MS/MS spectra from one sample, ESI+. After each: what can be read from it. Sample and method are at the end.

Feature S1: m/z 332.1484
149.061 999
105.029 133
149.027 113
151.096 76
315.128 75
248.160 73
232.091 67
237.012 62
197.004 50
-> Likely Diethylene glycol dibenzoate, O=C(OCCOCCOC(=O)c1ccccc1)c1ccccc1 (C18H18O5, [M+NH4]+). Class: Benzene and substituted derivatives. RT = 312 s.
Fragment ions: 149.061 C9H9O2+ loss of C9H13NO3; 151.096 C6H15O4+ loss of C12H7NO
Chance of each structure for C18H18O5 [M+NH4]+: Diethylene glycol dibenzoate, O=C(OCCOCCOC(=O)c1ccccc1)c1ccccc1: 83%; not listed: 17%

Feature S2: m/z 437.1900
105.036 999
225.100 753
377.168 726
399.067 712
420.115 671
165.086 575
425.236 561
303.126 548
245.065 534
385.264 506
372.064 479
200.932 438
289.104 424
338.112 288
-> Ion formula probably C24H30NaO6+. Another ion of the same compound would help confirm this. RT = 313 s

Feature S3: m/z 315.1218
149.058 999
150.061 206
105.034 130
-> Likely Diethylene glycol dibenzoate, O=C(OCCOCCOC(=O)c1ccccc1)c1ccccc1 (C18H18O5, [M+H]+). This scan alone may not settle the call. RT = 315 s.
Fragment ions: 105.034 C7H5O+ benzoyl; 149.058 C9H9O2+ loss of C9H10O3
Chance of each structure for C18H18O5 [M+H]+: Diethylene glycol dibenzoate, O=C(OCCOCCOC(=O)c1ccccc1)c1ccccc1: 83%; not listed: 17%

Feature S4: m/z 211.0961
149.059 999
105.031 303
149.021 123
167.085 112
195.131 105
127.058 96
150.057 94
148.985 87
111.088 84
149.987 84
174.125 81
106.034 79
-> Likely 2-(2-Hydroxyethoxy)ethyl benzoate, O=C(OCCOCCO)c1ccccc1 (C11H14O4, [M+H]+). This scan alone may not settle the call. RT = 321 s.
Fragment ions: 149.059 C9H9O2+ loss of C2H6O2
Chance of each structure for C11H14O4 [M+H]+: 2-(2-Hydroxyethoxy)ethyl benzoate, O=C(OCCOCCO)c1ccccc1: 77%; not listed: 23%

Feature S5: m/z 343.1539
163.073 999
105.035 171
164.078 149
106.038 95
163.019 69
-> The ion is C20H23O5+. This scan alone may not settle the call. Some main peaks are unassigned, so the spectrum may be mixed. RT = 323 s

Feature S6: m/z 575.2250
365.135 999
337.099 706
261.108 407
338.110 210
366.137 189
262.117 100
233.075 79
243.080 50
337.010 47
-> Likely formula C31H36O9 ([M+Na]+, ion C31H36NaO9+). RT = 329 s.
Fragment ions: 261.108 C13H18NaO4+

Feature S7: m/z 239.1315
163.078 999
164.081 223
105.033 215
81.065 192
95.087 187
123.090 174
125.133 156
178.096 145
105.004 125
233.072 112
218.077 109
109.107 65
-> By mass alone: 125.133 C9H17+, 95.087 C7H11+. RT = 329 s

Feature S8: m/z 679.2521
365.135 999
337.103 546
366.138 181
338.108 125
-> Formula candidates: C33H43O15+ (score 0.15, explains 100%). RT = 329 s

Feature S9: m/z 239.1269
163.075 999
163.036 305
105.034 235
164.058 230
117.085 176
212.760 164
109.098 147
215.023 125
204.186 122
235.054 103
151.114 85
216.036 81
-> The ion is C13H19O4+. This scan alone may not settle the call. RT = 330 s

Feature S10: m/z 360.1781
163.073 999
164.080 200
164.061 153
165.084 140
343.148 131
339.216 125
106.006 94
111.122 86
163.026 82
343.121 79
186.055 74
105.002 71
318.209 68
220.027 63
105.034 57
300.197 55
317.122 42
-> The ion is C20H26NO5+. This scan alone may not settle the call. Some main peaks are unassigned, so the spectrum may be mixed. RT = 332 s

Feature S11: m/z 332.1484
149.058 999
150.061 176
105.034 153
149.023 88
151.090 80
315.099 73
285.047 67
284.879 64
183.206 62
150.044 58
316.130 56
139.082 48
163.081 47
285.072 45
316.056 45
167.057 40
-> Ion formula probably C18H22NO5+. This scan alone may not settle the call. Some main peaks are unassigned, so the spectrum may be mixed. RT = 346 s

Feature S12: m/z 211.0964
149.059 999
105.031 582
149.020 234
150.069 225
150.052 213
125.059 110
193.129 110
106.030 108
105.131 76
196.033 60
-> Likely 2-(2-Hydroxyethoxy)ethyl benzoate, O=C(OCCOCCO)c1ccccc1 (C11H14O4, [M+H]+). Class: Benzene and substituted derivatives. This scan alone may not settle the call. RT = 354 s.
Fragment ions: 125.059 C7H9O2+ loss of C4H6O2; 149.059 C9H9O2+ loss of C2H6O2
Chance of each structure for C11H14O4 [M+H]+: 2-(2-Hydroxyethoxy)ethyl benzoate, O=C(OCCOCCO)c1ccccc1: 77%; not listed: 23%

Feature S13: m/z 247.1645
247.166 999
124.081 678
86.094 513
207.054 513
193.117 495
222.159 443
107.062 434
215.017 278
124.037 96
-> Ion formula probably C14H24NaO2+. Another ion of the same compound would help confirm this. Some main peaks are unassigned, so the spectrum may be mixed. RT = 355 s

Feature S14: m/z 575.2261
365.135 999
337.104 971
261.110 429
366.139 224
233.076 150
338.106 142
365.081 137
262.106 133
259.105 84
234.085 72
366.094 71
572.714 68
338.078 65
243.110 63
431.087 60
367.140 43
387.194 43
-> Likely formula C31H36O9 ([M+Na]+, ion C31H36NaO9+). RT = 359 s.
Fragment ions: 233.076 C11H14NaO4+; 243.110 C8H19O8+; 259.105 C8H19O9+; 365.081 C15H18NaO9+

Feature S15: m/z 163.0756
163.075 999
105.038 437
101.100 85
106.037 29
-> The ion is C10H11O2+. This scan alone may not settle the call. RT = 361 s

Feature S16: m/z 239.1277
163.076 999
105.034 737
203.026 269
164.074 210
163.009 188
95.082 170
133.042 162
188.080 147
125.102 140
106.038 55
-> Likely formula C13H18O4 ([M+H]+, ion C13H19O4+). This scan alone may not settle the call. RT = 365 s.
Fragment ions: 105.034 C7H5O+ loss of C6H14O3; 163.076 C10H11O2+ loss of C3H8O2

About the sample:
Instrument: maXis
Sample: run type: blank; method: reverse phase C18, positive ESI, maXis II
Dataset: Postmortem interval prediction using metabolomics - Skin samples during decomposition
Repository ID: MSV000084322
